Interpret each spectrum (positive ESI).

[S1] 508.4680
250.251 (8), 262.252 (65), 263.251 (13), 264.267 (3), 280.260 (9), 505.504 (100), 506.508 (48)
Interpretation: Ion formula probably C32H62NO3+. Much of the strong signal is not assigned to this ion. It comes off at 582 s.

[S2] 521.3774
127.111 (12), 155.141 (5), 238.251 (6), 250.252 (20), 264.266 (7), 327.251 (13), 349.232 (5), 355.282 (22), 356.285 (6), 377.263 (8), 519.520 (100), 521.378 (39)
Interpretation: Ion formula C29H54NaO6+; adduct and structure open. This scan alone may not settle the call. Much of the strong signal is not assigned to this ion. It comes off at 605 s.

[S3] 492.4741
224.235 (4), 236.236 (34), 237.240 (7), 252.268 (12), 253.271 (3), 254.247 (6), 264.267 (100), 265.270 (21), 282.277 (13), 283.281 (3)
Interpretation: Tentatively the lipid Cer 32:1;O2 (C32H63NO3, [M+H-H2O]+). Confidence 0.67. It comes off at 608 s.
Annotated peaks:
  m/z 236.236 C16H30N+
  m/z 252.268 C17H34N+
  m/z 254.247 C16H32NO+
  m/z 264.267 C18H34N+
  m/z 282.277 C18H36NO+

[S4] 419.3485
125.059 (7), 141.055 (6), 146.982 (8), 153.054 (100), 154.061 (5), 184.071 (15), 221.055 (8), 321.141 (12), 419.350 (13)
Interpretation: Ion formula probably C27H47O3+. This scan alone may not settle the call. Confidence 0.70. It comes off at 596 s.
Annotated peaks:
  m/z 125.059 C7H9O2+
  m/z 141.055 C7H9O3+
  m/z 153.054 C8H9O3+
  m/z 419.350 precursor

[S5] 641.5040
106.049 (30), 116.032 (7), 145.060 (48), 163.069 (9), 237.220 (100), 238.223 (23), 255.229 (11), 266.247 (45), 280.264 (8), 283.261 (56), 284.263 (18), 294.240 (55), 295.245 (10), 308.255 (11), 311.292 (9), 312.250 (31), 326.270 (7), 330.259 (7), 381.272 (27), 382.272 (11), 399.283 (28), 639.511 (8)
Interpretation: Tentatively Topostin D (D640), CCCCCCCCCCCCCC(CC(=O)NCC(=O)NC(CO)C(=O)O)OC(=O)CCCCCCCCCCCC(C)C or a related isomer (C36H68N2O7, [M+H]+). Confidence 0.52. It comes off at 599 s.
Possible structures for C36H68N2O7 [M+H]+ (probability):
  CCCCCCCCCCCCCC(=O)OC(CCCCCCCC)CCCCCCCC(=O)NCC(=O)NC(CO)C(=O)O 0.10
  NAGlySer 15:0/16:0, CCCCCCCCCCCCCCC(=O)OC(CCCCCCCC)CCCCCCC(=O)NCC(=O)NC(CO)C(=O)O 0.08
  CC(C)CCCCCCCCCCCC(=O)OC(CCCCCCCCCCC(C)C)CC(=O)NCC(=O)NC(CO)C(=O)O 0.07
  Topostin D (D640), CCCCCCCCCCCCCC(CC(=O)NCC(=O)NC(CO)C(=O)O)OC(=O)CCCCCCCCCCCC(C)C 0.04
  not listed 0.71
Annotated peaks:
  m/z 106.049 C3H8NO3+
  m/z 116.032 C4H6NO3+
  m/z 145.060 C5H9N2O3+
  m/z 237.220 C16H29O+
  m/z 255.229 C16H31O2+
  m/z 266.247 C17H32NO+
  m/z 280.264 C18H34NO+
  m/z 283.261 C18H35O2+
  m/z 294.240 C18H32NO2+
  m/z 308.255 C19H34NO2+
  m/z 311.292 C20H39O2+
  m/z 312.250 C18H34NO3+
  m/z 326.270 C19H36NO3+
  m/z 399.283 C21H39N2O5+

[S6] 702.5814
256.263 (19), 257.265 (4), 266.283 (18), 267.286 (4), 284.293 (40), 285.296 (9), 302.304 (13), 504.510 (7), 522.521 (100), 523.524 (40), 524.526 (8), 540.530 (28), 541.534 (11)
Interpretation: Tentatively the lipid HexCer 34:0;O2 (C40H79NO8, [M+H]+). Confidence 0.64. It comes off at 600 s.
Annotated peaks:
  m/z 256.263 C16H34NO+
  m/z 266.283 C18H36N+
  m/z 284.293 C18H38NO+
  m/z 302.304 C18H40NO2+
  m/z 504.510 C34H66NO+
  m/z 522.521 C34H68NO2+
  m/z 540.530 C34H70NO3+

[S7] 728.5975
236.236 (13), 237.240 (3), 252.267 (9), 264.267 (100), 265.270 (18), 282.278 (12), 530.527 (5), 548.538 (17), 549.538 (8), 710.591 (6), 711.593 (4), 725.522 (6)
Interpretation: Tentatively the lipid HexCer 36:1;O2 (C42H81NO8, [M+H]+). Confidence 0.61. It comes off at 623 s.
Annotated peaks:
  m/z 236.236 C16H30N+
  m/z 252.267 C17H34N+
  m/z 264.267 C18H34N+
  m/z 282.278 C18H36NO+
  m/z 530.527 C36H68NO+
  m/z 548.538 C36H70NO2+
  m/z 549.538 C40H69+
  m/z 710.591 C42H80NO7+

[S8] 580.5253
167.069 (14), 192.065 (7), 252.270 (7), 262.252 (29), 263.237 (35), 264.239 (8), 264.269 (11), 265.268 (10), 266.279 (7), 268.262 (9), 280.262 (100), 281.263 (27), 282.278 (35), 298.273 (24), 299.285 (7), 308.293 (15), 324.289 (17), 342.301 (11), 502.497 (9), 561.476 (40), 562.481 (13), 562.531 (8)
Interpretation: C36H70NO4+; most likely C36H69NO4 as [M+H]+. No structure assigned. Confidence 0.79. It comes off at 596 s.
Annotated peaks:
  m/z 167.069 C9H11O3+
  m/z 252.270 C17H34N+
  m/z 262.252 C18H32N+
  m/z 263.237 C18H31O+
  m/z 264.269 C18H34N+
  m/z 268.262 C17H34NO+
  m/z 280.262 C18H34NO+
  m/z 282.278 C18H36NO+
  m/z 298.273 C18H36NO2+
  m/z 308.293 C20H38NO+
  m/z 324.289 C20H38NO2+
  m/z 342.301 C20H40NO3+
  m/z 502.497 C34H64NO+

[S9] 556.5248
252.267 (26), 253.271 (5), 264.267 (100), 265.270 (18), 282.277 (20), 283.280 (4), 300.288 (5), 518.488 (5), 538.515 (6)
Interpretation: Tentatively the lipid Cer 34:0;O3 (C34H69NO4, [M+H]+). Confidence 0.59. It comes off at 620 s.
Annotated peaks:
  m/z 252.267 C17H34N+
  m/z 264.267 C18H34N+
  m/z 282.277 C18H36NO+
  m/z 300.288 C18H38NO2+
  m/z 538.515 C34H68NO3+

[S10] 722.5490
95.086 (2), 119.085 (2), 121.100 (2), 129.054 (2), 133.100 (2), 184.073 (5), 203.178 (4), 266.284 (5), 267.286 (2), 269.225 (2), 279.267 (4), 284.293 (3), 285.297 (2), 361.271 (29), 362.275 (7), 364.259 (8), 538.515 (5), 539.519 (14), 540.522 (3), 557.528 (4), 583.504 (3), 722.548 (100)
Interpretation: Tentatively the lipid HexCer 34:1;O2 (C40H77NO8, [M+Na]+). Confidence 0.60. It comes off at 589 s.
Annotated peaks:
  m/z 95.086 C7H11+
  m/z 266.284 C18H36N+
  m/z 284.293 C18H38NO+
  m/z 538.515 C34H68NO3+
  m/z 722.548 precursor

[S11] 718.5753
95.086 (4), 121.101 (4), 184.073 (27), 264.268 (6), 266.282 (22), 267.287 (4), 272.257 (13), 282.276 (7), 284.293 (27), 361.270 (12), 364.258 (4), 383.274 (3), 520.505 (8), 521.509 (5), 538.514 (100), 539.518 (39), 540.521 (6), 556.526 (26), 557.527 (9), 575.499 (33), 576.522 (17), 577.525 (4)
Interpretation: C40H80NO9+; most likely C40H79NO9 as [M+H]+. No structure assigned. This scan alone may not settle the call. Confidence 0.83. It comes off at 592 s.
Annotated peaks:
  m/z 95.086 C7H11+
  m/z 264.268 C18H34N+
  m/z 266.282 C18H36N+
  m/z 272.257 C16H34NO2+
  m/z 282.276 C18H36NO+
  m/z 284.293 C18H38NO+
  m/z 361.270 C23H37O3+
  m/z 520.505 C34H66NO2+
  m/z 521.509 C38H65+
  m/z 538.514 C34H68NO3+
  m/z 556.526 C34H70NO4+
  m/z 575.499 C37H67O4+
  m/z 576.522 C33H70NO6+

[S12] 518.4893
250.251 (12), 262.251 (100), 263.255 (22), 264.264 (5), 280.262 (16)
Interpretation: Tentatively the lipid Cer 34:2;O2 (C34H65NO3, [M+H-H2O]+). This scan alone may not settle the call. Confidence 0.52. It comes off at 613 s.
Annotated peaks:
  m/z 250.251 C17H32N+
  m/z 262.251 C18H32N+
  m/z 280.262 C18H34NO+

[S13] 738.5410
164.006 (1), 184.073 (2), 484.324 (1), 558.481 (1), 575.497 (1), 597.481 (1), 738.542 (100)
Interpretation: Probably PC O-34:5, C42H76NO7P, as [M+H]+. This scan alone may not settle the call. Confidence 0.73. It comes off at 577 s.
Annotated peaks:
  m/z 184.073 C5H15NO4P+
  m/z 738.542 precursor

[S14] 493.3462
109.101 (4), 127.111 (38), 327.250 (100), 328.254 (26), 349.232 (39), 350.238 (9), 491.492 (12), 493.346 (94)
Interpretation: Ion formula probably C27H50NaO6+. It comes off at 579 s.
Annotated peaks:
  m/z 127.111 C8H15O+
  m/z 349.232 C19H34NaO4+
  m/z 493.346 precursor

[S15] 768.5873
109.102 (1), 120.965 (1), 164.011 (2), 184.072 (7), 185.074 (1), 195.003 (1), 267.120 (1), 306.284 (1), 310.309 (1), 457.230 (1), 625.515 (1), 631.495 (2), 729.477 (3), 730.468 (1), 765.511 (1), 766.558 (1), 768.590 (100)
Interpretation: Ion formula probably C42H84NNaO7P+. The call may need more than this one scan. Confidence 0.59. It comes off at 603 s.
Annotated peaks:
  m/z 109.102 C8H13+
  m/z 310.309 C20H40NO+
  m/z 457.230 C21H39NaO7P+
  m/z 768.590 precursor

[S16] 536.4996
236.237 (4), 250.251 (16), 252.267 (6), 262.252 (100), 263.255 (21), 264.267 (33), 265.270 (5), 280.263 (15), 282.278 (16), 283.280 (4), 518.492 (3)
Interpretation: Ion formula probably C34H66NO3+. This ion alone may not settle the call. Confidence 0.66. It comes off at 615 s.
Annotated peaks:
  m/z 250.251 C17H32N+
  m/z 252.267 C17H34N+
  m/z 262.252 C18H32N+
  m/z 264.267 C18H34N+
  m/z 280.263 C18H34NO+
  m/z 282.278 C18H36NO+

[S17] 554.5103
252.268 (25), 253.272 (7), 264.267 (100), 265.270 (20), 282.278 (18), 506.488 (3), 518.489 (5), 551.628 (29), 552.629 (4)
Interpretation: C34H68NO4+; most likely C34H67NO4 as [M+H]+. No structure assigned. This scan alone may not settle the call. Confidence 0.80. It comes off at 623 s.
Annotated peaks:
  m/z 252.268 C17H34N+
  m/z 264.267 C18H34N+
  m/z 282.278 C18H36NO+
  m/z 518.489 C34H64NO2+

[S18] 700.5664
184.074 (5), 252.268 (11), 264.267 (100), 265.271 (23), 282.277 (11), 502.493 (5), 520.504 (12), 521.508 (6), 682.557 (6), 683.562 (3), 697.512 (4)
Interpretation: Probably HexCer 34:1;O2, C40H77NO8, as [M+H]+. Confidence 0.82. It comes off at 591 s.
Annotated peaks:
  m/z 252.268 C17H34N+
  m/z 264.267 C18H34N+
  m/z 282.277 C18H36NO+
  m/z 502.493 C34H64NO+
  m/z 520.504 C34H66NO2+
  m/z 682.557 C40H76NO7+

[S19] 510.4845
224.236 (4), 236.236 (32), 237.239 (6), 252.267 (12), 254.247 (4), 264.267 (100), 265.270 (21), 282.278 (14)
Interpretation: Tentatively the lipid Cer 32:1;O2 (C32H63NO3, [M+H]+). Confidence 0.68. It comes off at 608 s.
Annotated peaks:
  m/z 236.236 C16H30N+
  m/z 252.267 C17H34N+
  m/z 254.247 C16H32NO+
  m/z 264.267 C18H34N+
  m/z 282.278 C18H36NO+

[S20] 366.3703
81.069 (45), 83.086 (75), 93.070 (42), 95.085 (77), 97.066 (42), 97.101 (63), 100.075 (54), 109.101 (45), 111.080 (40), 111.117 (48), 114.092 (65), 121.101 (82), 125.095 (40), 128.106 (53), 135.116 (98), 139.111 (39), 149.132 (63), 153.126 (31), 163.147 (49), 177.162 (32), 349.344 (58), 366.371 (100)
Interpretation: Tentatively the lipid FA 24:1 amide (C24H47NO, [M+H]+). Confidence 0.53. It comes off at 587 s.
Annotated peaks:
  m/z 81.069 C6H9+
  m/z 83.086 C6H11+
  m/z 93.070 C7H9+
  m/z 95.085 C7H11+
  m/z 97.066 C6H9O+
  m/z 97.101 C7H13+
  m/z 100.075 C5H10NO+
  m/z 109.101 C8H13+
  m/z 111.080 C7H11O+
  m/z 111.117 C8H15+
  m/z 114.092 C6H12NO+
  m/z 121.101 C9H13+
  m/z 125.095 C8H13O+
  m/z 128.106 C7H14NO+
  m/z 135.116 C10H15+
  m/z 139.111 C9H15O+
  m/z 149.132 C11H17+
  m/z 153.126 C10H17O+
  m/z 163.147 C12H19+
  m/z 177.162 C13H21+
  m/z 349.344 C24H45O+
  m/z 366.371 precursor

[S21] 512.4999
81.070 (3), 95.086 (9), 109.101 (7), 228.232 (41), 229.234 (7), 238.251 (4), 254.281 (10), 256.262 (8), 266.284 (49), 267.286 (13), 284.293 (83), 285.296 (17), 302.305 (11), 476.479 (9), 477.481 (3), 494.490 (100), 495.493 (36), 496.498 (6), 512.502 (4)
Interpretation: Tentatively the lipid Cer 32:0;O2 (C32H65NO3, [M+H]+). Confidence 0.64. It comes off at 622 s.
Annotated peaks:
  m/z 95.086 C7H11+
  m/z 109.101 C8H13+
  m/z 228.232 C14H30NO+
  m/z 254.281 C17H36N+
  m/z 256.262 C16H34NO+
  m/z 266.284 C18H36N+
  m/z 284.293 C18H38NO+
  m/z 302.305 C18H40NO2+
  m/z 476.479 C32H62NO+
  m/z 494.490 C32H64NO2+
  m/z 512.502 precursor

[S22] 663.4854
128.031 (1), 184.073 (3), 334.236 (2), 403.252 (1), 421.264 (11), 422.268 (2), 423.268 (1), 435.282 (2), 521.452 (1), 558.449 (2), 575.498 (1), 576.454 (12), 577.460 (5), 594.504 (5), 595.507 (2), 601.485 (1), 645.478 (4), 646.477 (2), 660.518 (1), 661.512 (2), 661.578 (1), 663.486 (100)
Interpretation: Tentatively Topostin D (D640), CCCCCCCCCCCCCC(CC(=O)NCC(=O)NC(CO)C(=O)O)OC(=O)CCCCCCCCCCCC(C)C or a related isomer (C36H68N2O7, [M+Na]+). Confidence 0.52. It comes off at 599 s.
Possible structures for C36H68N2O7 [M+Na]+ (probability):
  CC(C)CCCCCCCCCCCC(=O)OC(CCCCCCCCCCC(C)C)CC(=O)NCC(=O)NC(CO)C(=O)O 0.27
  Topostin D (D640), CCCCCCCCCCCCCC(CC(=O)NCC(=O)NC(CO)C(=O)O)OC(=O)CCCCCCCCCCCC(C)C 0.06
  CC(C)CCCCCCCCCCCC(CC(=O)NCC(=O)NC(CO)C(=O)O)OC(=O)CCCCCCCCCCC(C)C (in silico) 0.06
  CCCCCCCCCCCCCC(=O)OC(CCCCCCCC)CCCCCCCC(=O)NCC(=O)NC(CO)C(=O)O 0.05
  NAGlySer 15:0/16:0, CCCCCCCCCCCCCCC(=O)OC(CCCCCCCC)CCCCCCC(=O)NCC(=O)NC(CO)C(=O)O 0.04
  not listed 0.52
Annotated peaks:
  m/z 128.031 C3H7NNaO3+
  m/z 421.264 C21H38N2NaO5+
  m/z 435.282 C22H40N2NaO5+
  m/z 576.454 C33H63NNaO5+
  m/z 594.504 C36H68NO5+
  m/z 645.478 C36H66N2NaO6+
  m/z 663.486 precursor

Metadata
Source: Homo sapiens
Instrument: maXis
This injection: time: time point 2; material: saliva; extract: methanol; treatment: after tooth brushing
Project: SEED - Saliva Metabolomics
Tags: SEED, Saliva
